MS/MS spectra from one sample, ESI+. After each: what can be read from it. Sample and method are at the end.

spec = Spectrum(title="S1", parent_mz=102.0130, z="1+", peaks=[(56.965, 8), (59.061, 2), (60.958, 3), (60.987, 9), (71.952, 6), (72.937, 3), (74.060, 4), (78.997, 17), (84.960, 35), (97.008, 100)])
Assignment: Likely inorganic or metal-containing ion. Confidence 0.80. Elutes at 736 s.

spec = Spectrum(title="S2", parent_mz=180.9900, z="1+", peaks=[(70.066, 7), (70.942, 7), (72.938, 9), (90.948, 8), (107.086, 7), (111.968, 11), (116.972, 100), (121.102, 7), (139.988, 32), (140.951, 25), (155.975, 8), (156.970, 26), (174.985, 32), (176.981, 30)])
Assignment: Likely inorganic or metal-containing ion. Confidence 0.80. Elutes at 734 s.

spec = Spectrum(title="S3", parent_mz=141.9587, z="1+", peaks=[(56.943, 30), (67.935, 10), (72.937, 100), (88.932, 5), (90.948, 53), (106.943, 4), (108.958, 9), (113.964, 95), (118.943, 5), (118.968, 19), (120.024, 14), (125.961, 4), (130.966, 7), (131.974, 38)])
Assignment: Likely inorganic or metal-containing ion. Confidence 0.80. Elutes at 737 s.

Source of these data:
Species: Homo sapiens
Mass spectrometer: Q Exactive
Sample: time: 12:00 h; extract: 80% methanol; material: saliva
Title: SEED - Saliva Dataset
